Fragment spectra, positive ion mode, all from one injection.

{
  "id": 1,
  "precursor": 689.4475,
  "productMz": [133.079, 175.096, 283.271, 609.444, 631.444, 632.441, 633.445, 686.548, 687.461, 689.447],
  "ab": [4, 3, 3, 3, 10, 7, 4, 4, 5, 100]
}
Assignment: Tentative composition C34H66NaO12+. A better scan would help confirm this. Retention 453 s.

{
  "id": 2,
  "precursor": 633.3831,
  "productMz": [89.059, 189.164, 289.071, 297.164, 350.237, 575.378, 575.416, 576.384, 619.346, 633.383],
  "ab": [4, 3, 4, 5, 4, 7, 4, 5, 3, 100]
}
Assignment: By mass alone: 89.059 C4H9O2+. Often a marker: 89.059 (polyethylene glycol unit); isomers are possible. No confident formula. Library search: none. Retention 382 s.

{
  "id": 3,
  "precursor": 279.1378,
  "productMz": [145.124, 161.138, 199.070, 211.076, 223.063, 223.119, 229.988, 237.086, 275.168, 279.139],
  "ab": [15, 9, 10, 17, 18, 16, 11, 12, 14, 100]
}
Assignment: Tentative composition C19H19O2+. This spectrum alone may not be enough to confirm it. Retention 276 s.

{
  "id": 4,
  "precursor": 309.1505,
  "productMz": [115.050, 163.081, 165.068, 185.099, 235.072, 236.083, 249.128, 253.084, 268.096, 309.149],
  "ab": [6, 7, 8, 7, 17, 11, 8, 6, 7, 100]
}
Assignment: Tentative composition C20H21O3+. A better scan would help confirm this. Retention 287 s.

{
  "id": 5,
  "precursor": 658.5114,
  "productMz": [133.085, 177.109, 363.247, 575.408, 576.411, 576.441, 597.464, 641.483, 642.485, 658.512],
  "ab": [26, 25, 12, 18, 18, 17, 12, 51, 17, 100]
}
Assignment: Tentative composition C33H72NO11+. This ion alone may not settle the call. Retention 394 s.

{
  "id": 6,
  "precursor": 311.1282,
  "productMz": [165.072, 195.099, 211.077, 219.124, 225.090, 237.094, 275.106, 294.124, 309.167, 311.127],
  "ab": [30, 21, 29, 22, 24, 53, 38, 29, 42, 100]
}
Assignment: Mass differences fit 2 H2O to 275.106, C6H10O4 to 165.072. No confident formula. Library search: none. Retention 189 s.

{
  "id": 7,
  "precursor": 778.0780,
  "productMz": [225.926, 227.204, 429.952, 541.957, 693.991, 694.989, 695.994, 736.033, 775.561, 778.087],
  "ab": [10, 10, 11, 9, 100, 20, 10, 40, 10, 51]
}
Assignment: Mass differences fit C3H6 to 736.033. No confident formula. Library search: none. Retention 563 s.

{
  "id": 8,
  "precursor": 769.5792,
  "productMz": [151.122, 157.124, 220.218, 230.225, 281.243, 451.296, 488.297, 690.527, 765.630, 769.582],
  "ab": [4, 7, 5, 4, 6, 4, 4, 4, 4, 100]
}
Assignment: By mass alone: 151.122 C9H15N2+. No confident formula. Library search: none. Retention 566 s.

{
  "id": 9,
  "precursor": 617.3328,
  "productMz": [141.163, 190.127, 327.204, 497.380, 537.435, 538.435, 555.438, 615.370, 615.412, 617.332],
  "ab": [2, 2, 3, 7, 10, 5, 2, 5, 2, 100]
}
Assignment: By mass alone: 141.163 C10H21+. No confident formula. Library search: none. Retention 452 s.

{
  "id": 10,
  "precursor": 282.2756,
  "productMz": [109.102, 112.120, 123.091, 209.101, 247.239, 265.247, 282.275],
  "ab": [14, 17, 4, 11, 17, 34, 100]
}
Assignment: Mass differences fit H2O + NH3 to 247.239. No confident formula. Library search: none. Retention 580 s.

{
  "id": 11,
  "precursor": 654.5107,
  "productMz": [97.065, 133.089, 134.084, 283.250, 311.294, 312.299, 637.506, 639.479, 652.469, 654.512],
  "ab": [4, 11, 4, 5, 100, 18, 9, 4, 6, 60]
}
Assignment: Tentative composition C34H72NO10+. Retention 492 s.
Possible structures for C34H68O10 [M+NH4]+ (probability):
- 38% CCCCCCCCCCCCCCCCCC(=O)OCCOCCOCCOCCOCCOCCOCCOCCO
- 62% something else
Fragment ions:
- 311.294: C20H39O2+
- 654.512: precursor

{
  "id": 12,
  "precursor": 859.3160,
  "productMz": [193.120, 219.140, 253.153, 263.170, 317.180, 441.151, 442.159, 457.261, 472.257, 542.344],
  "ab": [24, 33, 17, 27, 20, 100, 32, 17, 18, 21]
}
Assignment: Tentatively syringaresinol, COc1cc(C2OCC3C(c4cc(OC)c(O)c(OC)c4)OCC23)cc(OC)c1O (C22H26O8, [2M+Na]+). This ion alone may not settle the call. Retention 219 s.
Fragment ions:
- 193.120: C10H18NaO2+

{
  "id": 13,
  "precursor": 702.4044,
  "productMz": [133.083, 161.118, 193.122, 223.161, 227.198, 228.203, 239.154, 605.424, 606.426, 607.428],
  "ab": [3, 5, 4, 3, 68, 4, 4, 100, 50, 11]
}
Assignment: Tentative composition C30H65NNaO13S+. This ion alone may not settle the call. Retention 376 s.
Fragment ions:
- 161.118: C8H17O3+
- 227.198: C14H27O2+
- 605.424: C30H62NaO10+ (H3NO3S lost)

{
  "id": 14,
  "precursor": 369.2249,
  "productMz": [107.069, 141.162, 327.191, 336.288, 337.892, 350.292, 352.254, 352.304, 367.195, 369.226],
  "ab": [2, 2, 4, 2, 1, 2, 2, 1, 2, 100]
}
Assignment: By mass alone: 141.162 C10H21+, 107.069 C4H11O3+. No confident formula. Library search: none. Retention 379 s.

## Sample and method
Source: Homo sapiens
Acquired on: maXis
Preparation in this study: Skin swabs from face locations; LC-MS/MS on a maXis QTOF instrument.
Material: facial skin swab
Time: day 14, 0 hours after use
Treatment: Colgate facial cleanser
Study: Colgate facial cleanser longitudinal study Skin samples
Keywords: Facial cleanser, skin, temporal
MassIVE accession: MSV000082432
